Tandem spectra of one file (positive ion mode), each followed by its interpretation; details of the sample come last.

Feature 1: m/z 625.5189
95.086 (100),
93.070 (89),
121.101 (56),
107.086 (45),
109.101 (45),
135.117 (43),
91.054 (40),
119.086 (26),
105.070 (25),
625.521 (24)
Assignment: C41H69O4+; most likely C41H70O5 as [M+H-H2O]+. No structure assigned. It comes off at 49.4 min.
Annotated peaks: 625.521: C41H69O4+ (precursor) | 135.117: C10H15+ | 121.101: C9H13+ | 119.086: C9H11+ | 109.101: C8H13+ | 107.086: C8H11+ | 105.070: C8H9+ | 95.086: C7H11+ | 93.070: C7H9+ | 91.054: C7H7+

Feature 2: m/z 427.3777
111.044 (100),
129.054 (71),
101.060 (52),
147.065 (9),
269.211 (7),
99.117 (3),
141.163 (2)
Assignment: C26H51O4+; most likely C26H50O4 as [M+H]+. No structure assigned. It comes off at 49.7 min.
Annotated peaks: 269.211: C16H29O3+ (C10H22O lost) | 147.065: C6H11O4+ | 129.054: C6H9O3+ | 111.044: C6H7O2+ | 101.060: C5H9O2+
Possible structures for C26H50O4 [M+H]+ (probability): bis(8-methylnonyl) hexanedioate, CC(C)CCCCCCCOC(=O)CCCCC(=O)OCCCCCCCC(C)C 0.21 | didecyl hexanedioate, CCCCCCCCCCOC(=O)CCCCC(=O)OCCCCCCCCCC 0.08 | bis(5-methyl-2-propan-2-ylhexyl) hexanedioate, CC(C)CCC(COC(=O)CCCCC(=O)OCC(CCC(C)C)C(C)C)C(C)C 0.03 | not listed 0.68

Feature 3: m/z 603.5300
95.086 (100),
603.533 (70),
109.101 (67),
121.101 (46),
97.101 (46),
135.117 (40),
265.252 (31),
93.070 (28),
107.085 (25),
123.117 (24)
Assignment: Low-mass fragments fit 135.117 C10H15+, 123.117 C9H15+, 121.101 C9H13+, 109.101 C8H13+, 107.085 C8H11+, 97.101 C7H13+, 95.086 C7H11+, 93.070 C7H9+. No formula scored well. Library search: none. It comes off at 49.9 min.

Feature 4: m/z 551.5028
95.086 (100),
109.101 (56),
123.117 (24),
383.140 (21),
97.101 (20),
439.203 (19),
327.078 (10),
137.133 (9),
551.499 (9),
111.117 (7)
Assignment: Ion formula C35H67O4+; adduct and structure open. It comes off at 50.0 min.
Annotated peaks: 551.499: C35H67O4+ (precursor) | 137.133: C10H17+ | 123.117: C9H15+ | 111.117: C8H15+ | 109.101: C8H13+ | 97.101: C7H13+ | 95.086: C7H11+

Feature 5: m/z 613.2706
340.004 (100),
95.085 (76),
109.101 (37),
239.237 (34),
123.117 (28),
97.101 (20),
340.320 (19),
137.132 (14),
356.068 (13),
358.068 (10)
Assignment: Low-mass fragments fit 137.132 C10H17+, 123.117 C9H15+, 109.101 C8H13+, 97.101 C7H13+, 95.085 C7H11+. No formula scored well. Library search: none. It comes off at 50.0 min.

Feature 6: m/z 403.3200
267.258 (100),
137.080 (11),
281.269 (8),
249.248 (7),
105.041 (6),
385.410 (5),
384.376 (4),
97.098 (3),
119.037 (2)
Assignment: Ion formula C26H43O3+; adduct and structure open. A better scan would help confirm this. Much of the strong signal is not assigned to this ion. It comes off at 50.1 min.

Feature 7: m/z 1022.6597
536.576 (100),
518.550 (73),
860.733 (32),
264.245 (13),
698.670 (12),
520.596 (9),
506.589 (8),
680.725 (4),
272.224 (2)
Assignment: Ion formula probably C52H96NO18+. A better scan would help confirm this. Much of the strong signal is not assigned to this ion. It comes off at 50.1 min.

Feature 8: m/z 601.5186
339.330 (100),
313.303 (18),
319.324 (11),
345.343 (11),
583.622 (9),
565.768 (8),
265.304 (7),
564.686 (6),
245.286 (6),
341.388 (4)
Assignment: Ion formula probably C39H69O4+. A better scan would help confirm this. Much of the strong signal is not assigned to this ion. It comes off at 50.3 min.

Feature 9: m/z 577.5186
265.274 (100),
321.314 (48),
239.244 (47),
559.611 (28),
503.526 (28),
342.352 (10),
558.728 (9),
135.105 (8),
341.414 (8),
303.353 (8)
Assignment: Ion formula probably C37H69O4+. It comes off at 50.3 min.

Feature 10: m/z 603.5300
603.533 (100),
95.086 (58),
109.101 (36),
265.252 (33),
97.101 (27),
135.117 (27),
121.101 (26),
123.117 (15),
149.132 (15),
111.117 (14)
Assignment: Candidate ion formulas, none certain: C34H71N2O6+ (score 0.53, explains 93%). Under C34H71N2O6+: fragments: 265.252 C18H33O+, 149.132 C11H17+, 135.117 C10H15+, 123.117 C9H15+, 121.101 C9H13+, 111.117 C8H15+, 109.101 C8H13+, 97.101 C7H13+, 95.086 C7H11+. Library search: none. It comes off at 50.9 min.

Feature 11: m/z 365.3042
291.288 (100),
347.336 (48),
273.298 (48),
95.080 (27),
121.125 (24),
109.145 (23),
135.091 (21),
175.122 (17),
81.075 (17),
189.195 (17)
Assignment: Ion formula C23H41O3+; adduct and structure open. A better scan would help confirm this. Much of the strong signal is not assigned to this ion. It comes off at 50.9 min.

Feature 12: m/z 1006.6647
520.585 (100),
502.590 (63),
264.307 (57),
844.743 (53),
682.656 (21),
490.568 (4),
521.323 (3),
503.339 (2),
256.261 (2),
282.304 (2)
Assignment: Ion formula C52H96NO17+; adduct and structure open. A better scan would help confirm this. Much of the strong signal is not assigned to this ion. It comes off at 51.1 min.

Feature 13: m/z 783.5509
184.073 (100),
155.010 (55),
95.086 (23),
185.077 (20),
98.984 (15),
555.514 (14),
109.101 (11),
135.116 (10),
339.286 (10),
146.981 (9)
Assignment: Low-mass fragments fit 109.101 C8H13+, 95.086 C7H11+. No formula scored well. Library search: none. It comes off at 51.2 min.

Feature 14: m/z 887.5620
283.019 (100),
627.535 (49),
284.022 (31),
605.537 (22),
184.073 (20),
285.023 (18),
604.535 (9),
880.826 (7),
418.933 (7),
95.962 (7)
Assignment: Ion formula probably C47H84O13P+. This ion alone may not settle the call. It comes off at 51.5 min.

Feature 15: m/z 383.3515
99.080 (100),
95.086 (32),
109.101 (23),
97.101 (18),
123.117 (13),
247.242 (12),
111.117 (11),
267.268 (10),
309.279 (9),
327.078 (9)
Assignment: C24H47O3+; most likely C24H46O3 as [M+H]+. No structure assigned. It comes off at 51.5 min.
Annotated peaks: 309.279: C20H37O2+ (C4H10O lost) | 267.268: C18H35O+ (C6H12O2 lost) | 123.117: C9H15+ | 111.117: C8H15+ | 109.101: C8H13+ | 99.080: C6H11O+ | 97.101: C7H13+ | 95.086: C7H11+

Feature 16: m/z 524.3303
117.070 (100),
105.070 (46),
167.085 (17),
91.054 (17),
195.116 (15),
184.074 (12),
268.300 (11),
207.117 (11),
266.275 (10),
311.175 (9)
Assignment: Ion formula probably C39H42N+. It comes off at 51.6 min.
Annotated peaks: 207.117: C16H15+ | 195.116: C15H15+ | 167.085: C13H11+ | 117.070: C9H9+ | 105.070: C8H9+ | 91.054: C7H7+

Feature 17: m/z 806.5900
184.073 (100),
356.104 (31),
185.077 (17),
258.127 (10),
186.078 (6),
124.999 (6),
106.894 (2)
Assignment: C43H85NO10P+; most likely C43H84NO10P as [M+H]+. No structure assigned. It comes off at 51.8 min.
Annotated peaks: 258.127: C19H16N+ | 184.073: C5H15NO4P+ | 124.999: C2H6O4P+

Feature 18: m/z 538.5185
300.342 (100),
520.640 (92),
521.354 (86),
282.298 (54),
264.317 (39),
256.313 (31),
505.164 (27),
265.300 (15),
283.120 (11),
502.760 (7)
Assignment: Ion formula C34H68NO3+; adduct and structure open. A better scan would help confirm this. Much of the strong signal is not assigned to this ion. It comes off at 52.2 min.

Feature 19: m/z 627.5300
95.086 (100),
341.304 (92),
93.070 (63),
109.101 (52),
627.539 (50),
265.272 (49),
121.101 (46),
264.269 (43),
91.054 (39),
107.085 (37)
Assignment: Ion formula probably C41H71O4+. It comes off at 52.4 min.
Annotated peaks: 627.539: C41H71O4+ (precursor) | 341.304: C21H41O3+ | 121.101: C9H13+ | 109.101: C8H13+ | 107.085: C8H11+ | 95.086: C7H11+ | 93.070: C7H9+ | 91.054: C7H7+

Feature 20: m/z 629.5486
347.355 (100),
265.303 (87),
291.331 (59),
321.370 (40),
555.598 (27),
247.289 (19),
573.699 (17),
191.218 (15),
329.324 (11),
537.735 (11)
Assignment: Ion formula C41H73O4+; adduct and structure open. A better scan would help confirm this. It comes off at 52.4 min.

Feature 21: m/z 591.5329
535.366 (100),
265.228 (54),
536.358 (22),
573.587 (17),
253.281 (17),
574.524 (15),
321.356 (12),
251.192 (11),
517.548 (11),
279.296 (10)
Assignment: Ion formula C38H71O4+; adduct and structure open. A better scan would help confirm this. It comes off at 52.7 min.

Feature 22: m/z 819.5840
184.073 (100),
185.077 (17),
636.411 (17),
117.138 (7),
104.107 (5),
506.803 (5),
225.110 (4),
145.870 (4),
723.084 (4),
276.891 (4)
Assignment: Tentatively the lipid PS 37:2 (C43H80NO10P, [M+NH4]+). A better scan would help confirm this. It comes off at 52.9 min.
Annotated peaks: 184.073: C5H15NO4P+ | 117.138: C6H17N2+ | 104.107: C5H14NO+

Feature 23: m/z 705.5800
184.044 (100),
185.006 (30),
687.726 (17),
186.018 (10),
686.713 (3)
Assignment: Ion formula probably C40H82O7P+. A better scan would help confirm this. It comes off at 53.0 min.

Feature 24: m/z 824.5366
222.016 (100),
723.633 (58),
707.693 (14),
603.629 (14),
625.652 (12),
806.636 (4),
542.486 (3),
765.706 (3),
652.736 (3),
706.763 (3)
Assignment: C43H80NNaO10P+; most likely C43H80NO10P as [M+Na]+. No structure assigned. Likely class: Glycerophospholipids. A better scan would help confirm this. It comes off at 53.1 min.
Possible structures for C43H80NO10P [M+Na]+ (probability): CCCCCCCCC=CCCCCCCCC(=O)OCC(COP(=O)(O)OCC(N)C(=O)OC)OC(=O)CCCCCCCC=CCCCCCCCC 0.21 | CCCCCCCCC=CCCCCCCCC(=O)OCC(COP(=O)(O)OCCNCC(=O)O)OC(=O)CCCCCCCC=CCCCCCCCC (in silico) 0.04 | not listed 0.75

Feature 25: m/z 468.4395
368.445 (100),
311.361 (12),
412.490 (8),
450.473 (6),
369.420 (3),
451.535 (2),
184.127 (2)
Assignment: Ion formula C29H58NO3+; adduct and structure open. A better scan would help confirm this. Much of the strong signal is not assigned to this ion. It comes off at 53.1 min.

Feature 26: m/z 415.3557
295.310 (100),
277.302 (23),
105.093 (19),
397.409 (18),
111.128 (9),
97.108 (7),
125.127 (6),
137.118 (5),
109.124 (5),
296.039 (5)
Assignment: Ion formula probably C28H47O2+. A better scan would help confirm this. Much of the strong signal is not assigned to this ion. It comes off at 53.1 min.

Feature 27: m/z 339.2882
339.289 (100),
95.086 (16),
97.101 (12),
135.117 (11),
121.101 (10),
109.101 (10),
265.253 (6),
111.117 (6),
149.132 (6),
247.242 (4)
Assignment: C21H39O3+; most likely C21H40O4 as [M+H-H2O]+. No structure assigned. It comes off at 53.2 min.
Annotated peaks: 339.289: C21H39O3+ (precursor) | 265.253: C18H33O+ (C3H6O2 lost) | 247.242: C18H31+ (C3H8O3 lost) | 149.132: C11H17+ (C10H22O3 lost) | 135.117: C10H15+ | 121.101: C9H13+ | 111.117: C8H15+ | 109.101: C8H13+ | 97.101: C7H13+ | 95.086: C7H11+

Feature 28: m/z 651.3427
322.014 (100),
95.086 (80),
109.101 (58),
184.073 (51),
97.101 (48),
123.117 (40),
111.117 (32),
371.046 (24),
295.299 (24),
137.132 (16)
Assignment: Low-mass fragments fit 137.132 C10H17+, 123.117 C9H15+, 111.117 C8H15+, 109.101 C8H13+, 97.101 C7H13+, 95.086 C7H11+. No formula scored well. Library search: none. It comes off at 53.5 min.

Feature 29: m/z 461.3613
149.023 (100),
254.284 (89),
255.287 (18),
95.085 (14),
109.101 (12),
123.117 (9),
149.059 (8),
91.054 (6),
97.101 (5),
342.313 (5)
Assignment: Ion formula probably C29H49O4+. It comes off at 53.6 min.
Annotated peaks: 149.059: C9H9O2+ | 149.023: C8H5O3+ | 123.117: C9H15+ | 109.101: C8H13+ | 97.101: C7H13+ | 95.085: C7H11+ | 91.054: C7H7+

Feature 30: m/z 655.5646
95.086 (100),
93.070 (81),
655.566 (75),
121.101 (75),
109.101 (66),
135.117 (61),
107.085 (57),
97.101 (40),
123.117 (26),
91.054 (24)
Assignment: C43H75O4+; most likely C43H76O5 as [M+H-H2O]+. No structure assigned. It comes off at 53.7 min.
Annotated peaks: 655.566: C43H75O4+ (precursor) | 135.117: C10H15+ | 123.117: C9H15+ | 121.101: C9H13+ | 109.101: C8H13+ | 107.085: C8H11+ | 97.101: C7H13+ | 95.086: C7H11+ | 93.070: C7H9+ | 91.054: C7H7+

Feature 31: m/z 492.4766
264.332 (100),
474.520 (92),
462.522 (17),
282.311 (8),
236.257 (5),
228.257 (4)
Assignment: Ion formula C32H62NO2+; adduct and structure open. A better scan would help confirm this. Much of the strong signal is not assigned to this ion. It comes off at 53.8 min.

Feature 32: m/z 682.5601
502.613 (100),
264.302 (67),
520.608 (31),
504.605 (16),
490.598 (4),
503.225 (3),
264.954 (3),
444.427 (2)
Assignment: Ion formula C40H76NO7+; adduct and structure open. A better scan would help confirm this. Much of the strong signal is not assigned to this ion. It comes off at 53.9 min.

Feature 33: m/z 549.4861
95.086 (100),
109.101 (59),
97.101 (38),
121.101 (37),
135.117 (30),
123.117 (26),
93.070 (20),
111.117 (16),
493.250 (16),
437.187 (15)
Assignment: C35H65O4+; most likely C35H66O5 as [M+H-H2O]+. No structure assigned. It comes off at 54.5 min.
Annotated peaks: 135.117: C10H15+ | 123.117: C9H15+ | 121.101: C9H13+ | 111.117: C8H15+ | 109.101: C8H13+ | 97.101: C7H13+ | 95.086: C7H11+ | 93.070: C7H9+

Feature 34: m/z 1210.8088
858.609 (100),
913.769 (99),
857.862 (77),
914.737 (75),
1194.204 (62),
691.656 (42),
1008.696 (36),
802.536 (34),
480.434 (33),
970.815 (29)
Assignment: Ion formula probably C61H109N11NaO12+. It comes off at 54.7 min.

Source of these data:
Organism: Homo sapiens
Mass spectrometer: LTQ Orbitrap Velos
Preparation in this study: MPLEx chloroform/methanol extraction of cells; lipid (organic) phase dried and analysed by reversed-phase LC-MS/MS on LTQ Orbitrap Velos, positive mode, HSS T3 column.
Sample metadata: extract: MPLEx chloroform/methanol, lipid phase; method: lipidomics, positive mode, LC-MS/MS, LTQ Orbitrap Velos; time: 12 h; material: primary human airway epithelial cells; treatment: icMERS-CoV infection
Project: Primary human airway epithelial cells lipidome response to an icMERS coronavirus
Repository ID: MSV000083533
